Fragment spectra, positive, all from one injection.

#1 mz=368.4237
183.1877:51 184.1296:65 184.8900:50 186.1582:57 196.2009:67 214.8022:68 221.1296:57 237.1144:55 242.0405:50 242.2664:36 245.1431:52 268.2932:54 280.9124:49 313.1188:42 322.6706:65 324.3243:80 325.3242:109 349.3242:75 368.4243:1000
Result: Tentative composition C25H54N+. A better scan would help confirm this. RT 9.9 min.

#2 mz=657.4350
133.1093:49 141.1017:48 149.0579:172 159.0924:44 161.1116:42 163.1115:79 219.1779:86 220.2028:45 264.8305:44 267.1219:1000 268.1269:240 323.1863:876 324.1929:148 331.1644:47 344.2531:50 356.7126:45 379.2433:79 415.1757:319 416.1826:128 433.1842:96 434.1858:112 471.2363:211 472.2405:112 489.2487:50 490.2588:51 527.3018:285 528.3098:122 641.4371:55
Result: [M+H]+ of C39H60O8; best candidate, uncertain: CC(C)(C)c1cc(CCC(=O)OCC(CO)(CO)COC(=O)CCc2cc(C(C)(C)C)c(O)c(C(C)(C)C)c2)cc(C(C)(C)C)c1O. Class: Benzene and substituted derivatives. (p = 0.62). RT 8.5 min.
Ranked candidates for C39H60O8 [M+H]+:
  CC(C)(C)c1cc(CCC(=O)OCC(CO)(CO)COC(=O)CCc2cc(C(C)(C)C)c(O)c(C(C)(C)C)c2)cc(C(C)(C)C)c1O, p=0.62
  CC(C)(C)c1cc(CCC(=O)OCC(C)(COC(=O)CCc2cc(C(C)(C)C)c(O)c(C(C)(C)C)c2)C(O)O)cc(C(C)(C)C)c1O, p=0.07
  something else, p=0.31
Peaks:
  149.0579 C9H9O2+
  163.1115 C11H15O+
  267.1219 C14H19O5+
  323.1863 C18H27O5+
  415.1757 C23H27O7+
  433.1842 C23H29O8+
  471.2363 C27H35O7+
  489.2487 C27H37O8+
  527.3018 C31H43O7+

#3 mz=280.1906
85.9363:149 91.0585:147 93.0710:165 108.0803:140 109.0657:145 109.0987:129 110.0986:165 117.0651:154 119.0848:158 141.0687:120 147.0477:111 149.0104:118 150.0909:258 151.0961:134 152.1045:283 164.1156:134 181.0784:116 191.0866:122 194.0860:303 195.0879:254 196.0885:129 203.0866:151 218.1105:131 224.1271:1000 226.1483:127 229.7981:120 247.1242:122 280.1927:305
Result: Likely formula C16H25NO3 ([M+H]+, ion C16H26NO3+). Much of the strong signal is not assigned to this ion. RT 6.8 min.

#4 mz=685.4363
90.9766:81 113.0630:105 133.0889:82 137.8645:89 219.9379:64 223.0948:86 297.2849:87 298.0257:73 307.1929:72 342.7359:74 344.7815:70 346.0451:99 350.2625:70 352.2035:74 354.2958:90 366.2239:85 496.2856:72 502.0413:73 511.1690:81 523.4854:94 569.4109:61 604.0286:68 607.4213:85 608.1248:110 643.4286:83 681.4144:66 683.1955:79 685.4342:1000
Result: Ion formula C42H63NaO4P+; adduct and structure open. Another ion of the same compound would help confirm this. RT 8.9 min.

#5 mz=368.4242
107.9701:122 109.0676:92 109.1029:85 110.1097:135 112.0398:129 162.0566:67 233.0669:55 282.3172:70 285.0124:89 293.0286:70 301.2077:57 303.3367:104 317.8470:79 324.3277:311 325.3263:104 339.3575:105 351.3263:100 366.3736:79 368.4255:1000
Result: Tentative composition C25H54N+. A better scan would help confirm this. RT 9.1 min.

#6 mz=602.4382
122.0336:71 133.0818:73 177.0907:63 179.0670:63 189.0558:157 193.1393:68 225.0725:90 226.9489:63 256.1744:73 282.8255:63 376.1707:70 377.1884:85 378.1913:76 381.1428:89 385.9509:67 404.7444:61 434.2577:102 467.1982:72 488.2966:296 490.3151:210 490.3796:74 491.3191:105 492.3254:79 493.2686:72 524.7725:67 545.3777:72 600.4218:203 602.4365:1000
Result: Tentative composition C34H61NNaO6+. A better scan would help confirm this. RT 10.3 min.

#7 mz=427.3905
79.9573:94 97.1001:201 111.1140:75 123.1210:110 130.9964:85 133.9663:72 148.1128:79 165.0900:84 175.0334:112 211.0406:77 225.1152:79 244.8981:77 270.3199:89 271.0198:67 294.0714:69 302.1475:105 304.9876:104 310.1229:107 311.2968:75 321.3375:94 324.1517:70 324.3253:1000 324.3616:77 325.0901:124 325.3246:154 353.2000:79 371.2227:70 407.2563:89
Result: Likely formula C25H50N2O3 ([M+H]+, ion C25H51N2O3+). (p = 0.75). RT 7.4 min.
Ranked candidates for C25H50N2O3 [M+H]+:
  carboxymethyl-dimethyl-[3-(octadecanoylamino)propyl]azanium, CCCCCCCCCCCCCCCCCC(=O)NCCC[N+](C)(C)CC(=O)[O-], p=0.38
  CC(C)CCCCCCCCCCCCCCC(=O)NCCC[N+](C)(C)CC(=O)[O-], p=0.06
  something else, p=0.56
Peaks:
  97.1001 C7H13+
  148.1128 C10H14N+
  165.0900 C10H13O2+
  324.3253 C21H42NO+
  324.3616 C22H46N+

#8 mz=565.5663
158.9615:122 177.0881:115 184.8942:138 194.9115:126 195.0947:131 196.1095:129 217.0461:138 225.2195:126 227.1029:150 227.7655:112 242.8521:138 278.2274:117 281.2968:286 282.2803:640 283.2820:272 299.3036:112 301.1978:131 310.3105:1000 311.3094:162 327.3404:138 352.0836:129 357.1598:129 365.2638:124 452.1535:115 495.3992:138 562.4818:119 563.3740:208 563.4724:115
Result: Tentative composition C36H73N2O2+. Much of the strong signal is not assigned to this ion. RT 10.3 min.

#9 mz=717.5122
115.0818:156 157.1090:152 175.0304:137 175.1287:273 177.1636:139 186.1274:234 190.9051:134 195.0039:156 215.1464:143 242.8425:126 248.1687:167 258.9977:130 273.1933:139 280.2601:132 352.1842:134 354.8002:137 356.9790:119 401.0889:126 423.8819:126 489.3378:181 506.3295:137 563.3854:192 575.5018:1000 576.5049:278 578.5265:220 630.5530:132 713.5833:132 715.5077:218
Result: Tentative composition C39H74O9P+. A better scan would help confirm this. RT 9.5 min.

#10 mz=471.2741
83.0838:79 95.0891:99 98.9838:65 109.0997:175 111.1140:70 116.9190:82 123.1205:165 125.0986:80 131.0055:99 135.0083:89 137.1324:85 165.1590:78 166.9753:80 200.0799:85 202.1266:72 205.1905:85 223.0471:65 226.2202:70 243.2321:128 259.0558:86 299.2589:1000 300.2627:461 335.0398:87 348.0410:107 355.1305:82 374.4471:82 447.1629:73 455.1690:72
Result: Tentatively the lipid LPG 15:0 (C21H43O9P, [M+H]+). (p = 0.58). RT 6.3 min.
Peaks:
  98.9838 H4O4P+
  109.0997 C8H13+
  137.1324 C10H17+
  243.2321 C15H31O2+
  259.0558 C7H16O8P+
  299.2589 C18H35O3+

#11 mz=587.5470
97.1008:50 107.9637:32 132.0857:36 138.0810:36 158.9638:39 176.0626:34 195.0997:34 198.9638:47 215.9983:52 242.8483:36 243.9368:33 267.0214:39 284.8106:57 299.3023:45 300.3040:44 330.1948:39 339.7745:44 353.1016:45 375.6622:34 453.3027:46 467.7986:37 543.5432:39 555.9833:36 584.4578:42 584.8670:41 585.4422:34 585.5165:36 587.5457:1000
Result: Tentative composition C36H72N2NaO2+. Another ion of the same compound would help confirm this. RT 10.5 min.

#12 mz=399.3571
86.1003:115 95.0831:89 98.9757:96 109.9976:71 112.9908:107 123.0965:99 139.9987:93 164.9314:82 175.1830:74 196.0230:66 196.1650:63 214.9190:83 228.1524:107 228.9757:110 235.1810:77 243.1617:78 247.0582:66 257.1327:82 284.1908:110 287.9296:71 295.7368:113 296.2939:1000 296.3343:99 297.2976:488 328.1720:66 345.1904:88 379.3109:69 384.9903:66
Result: Likely formula C23H46N2O3 ([M+H]+, ion C23H47N2O3+). Much of the strong signal is not assigned to this ion. RT 6.8 min.

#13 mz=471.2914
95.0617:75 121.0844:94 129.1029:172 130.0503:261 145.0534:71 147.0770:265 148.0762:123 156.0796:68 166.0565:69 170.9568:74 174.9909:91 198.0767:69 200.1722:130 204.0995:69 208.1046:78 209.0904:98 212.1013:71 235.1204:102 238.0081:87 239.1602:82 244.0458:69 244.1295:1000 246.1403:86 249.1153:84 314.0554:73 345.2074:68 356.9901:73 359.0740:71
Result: Likely formula C21H38N6O6 ([M+H]+, ion C21H39N6O6+). A better scan would help confirm this. (p = 0.89). RT 0.5 min.
Ranked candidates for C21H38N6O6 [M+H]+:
  CC(C)C(NC(=O)C(N)CCCCN)C(=O)N1CCCC1C(=O)NC(CCC(N)=O)C(=O)O (in silico), p=0.14
  something else, p=0.86
Peaks:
  129.1029 C6H13N2O+
  130.0503 C5H8NO3+
  147.0770 C5H11N2O3+
  148.0762 C9H10NO+
  156.0796 C11H10N+
  209.0904 C10H13N2O3+
  212.1013 C9H14N3O3+
  235.1204 C16H15N2+
  244.0458 C10H6N5O3+
  244.1295 C10H18N3O4+

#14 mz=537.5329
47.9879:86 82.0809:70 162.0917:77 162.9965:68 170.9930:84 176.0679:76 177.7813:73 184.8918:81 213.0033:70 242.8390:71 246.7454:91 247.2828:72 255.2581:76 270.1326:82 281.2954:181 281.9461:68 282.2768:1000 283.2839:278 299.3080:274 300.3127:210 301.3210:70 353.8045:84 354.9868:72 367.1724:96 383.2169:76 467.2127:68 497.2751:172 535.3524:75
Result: Tentative composition C34H69N2O2+. (p = 0.58). RT 10.5 min.
Ranked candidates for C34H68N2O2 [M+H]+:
  N-[2-(hexadecanoylamino)ethyl]hexadecanamide, CCCCCCCCCCCCCCCC(=O)NCCNC(=O)CCCCCCCCCCCCCCC, p=0.20
  2-hexyl-N-[2-(2-hexyldecanoylamino)ethyl]decanamide, CCCCCCCCC(CCCCCC)C(=O)NCCNC(=O)C(CCCCCC)CCCCCCCC, p=0.03
  something else, p=0.77
Peaks:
  281.2954 C18H37N2+
  282.2768 C18H36NO+
  301.3210 C18H41N2O+

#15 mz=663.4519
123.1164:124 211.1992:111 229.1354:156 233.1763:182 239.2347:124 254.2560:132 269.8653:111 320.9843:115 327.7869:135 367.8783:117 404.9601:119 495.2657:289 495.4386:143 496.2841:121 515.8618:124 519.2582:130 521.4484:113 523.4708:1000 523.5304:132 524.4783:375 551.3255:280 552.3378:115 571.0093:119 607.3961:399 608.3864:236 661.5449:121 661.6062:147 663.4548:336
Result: Ion formula C42H64O4P+; adduct and structure open. A better scan would help confirm this. Much of the strong signal is not assigned to this ion. RT 9.1 min.

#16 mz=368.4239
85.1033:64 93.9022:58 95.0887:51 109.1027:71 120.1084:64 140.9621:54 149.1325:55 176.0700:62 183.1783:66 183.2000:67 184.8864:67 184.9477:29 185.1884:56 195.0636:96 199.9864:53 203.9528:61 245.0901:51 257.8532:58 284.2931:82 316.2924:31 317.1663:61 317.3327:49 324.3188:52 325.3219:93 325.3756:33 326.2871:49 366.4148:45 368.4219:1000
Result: Tentative composition C25H54N+. A better scan would help confirm this. RT 10.5 min.

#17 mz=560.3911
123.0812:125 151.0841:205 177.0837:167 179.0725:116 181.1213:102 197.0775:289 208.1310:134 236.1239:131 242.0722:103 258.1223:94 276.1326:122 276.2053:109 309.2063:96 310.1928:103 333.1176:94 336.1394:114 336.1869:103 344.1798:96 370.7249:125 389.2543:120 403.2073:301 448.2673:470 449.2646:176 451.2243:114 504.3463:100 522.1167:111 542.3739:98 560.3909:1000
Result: Tentative composition C31H55NNaO6+. A better scan would help confirm this. (p = 0.70). RT 9.6 min.
Peaks:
  123.0812 C8H11O+
  181.1213 C11H17O2+
  197.0775 C8H14NaO4+
  236.1239 C11H19NNaO3+
  309.2063 C18H29O4+
  336.1394 C15H23NNaO6+
  344.1798 C18H27NNaO4+
  403.2073 C21H32NaO6+
  448.2673 C23H39NNaO6+
  560.3909 precursor

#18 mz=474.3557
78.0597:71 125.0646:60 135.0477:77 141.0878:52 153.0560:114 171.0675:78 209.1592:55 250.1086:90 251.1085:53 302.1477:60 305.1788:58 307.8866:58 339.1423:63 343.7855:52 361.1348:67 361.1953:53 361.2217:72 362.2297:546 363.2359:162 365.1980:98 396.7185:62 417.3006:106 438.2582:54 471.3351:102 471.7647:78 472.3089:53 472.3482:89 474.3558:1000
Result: Tentative composition C29H48NO4+. A better scan would help confirm this. RT 9.8 min.

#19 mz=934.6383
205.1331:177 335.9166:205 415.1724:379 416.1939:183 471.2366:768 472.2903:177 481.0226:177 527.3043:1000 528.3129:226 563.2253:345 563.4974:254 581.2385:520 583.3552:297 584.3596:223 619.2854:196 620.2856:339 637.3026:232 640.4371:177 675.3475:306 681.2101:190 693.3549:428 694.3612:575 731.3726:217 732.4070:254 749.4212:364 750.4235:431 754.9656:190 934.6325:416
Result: Tentative composition C56H88NO10+. Another ion of the same compound would help confirm this. (p = 0.75). RT 10.1 min.
Peaks:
  415.1724 C23H27O7+
  471.2366 C27H35O7+
  472.2903 C24H42NO8+
  563.4974 C36H67O4+
  581.2385 C32H37O10+
  584.3596 C34H50NO7+
  637.3026 C36H45O10+
  694.3612 C39H52NO10+
  749.4212 C44H61O10+
  750.4235 C43H60NO10+
  934.6325 precursor

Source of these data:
Species named by the depositors: Homo sapiens
Acquired on: maXis
Preparation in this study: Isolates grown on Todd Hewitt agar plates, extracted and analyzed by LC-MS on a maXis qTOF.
Medium: Todd Hewitt agar
Material: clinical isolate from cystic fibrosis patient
Title: CF Strains Todd Hewitt Agar
Keywords: Cystic fibrosis, bacterial isolates
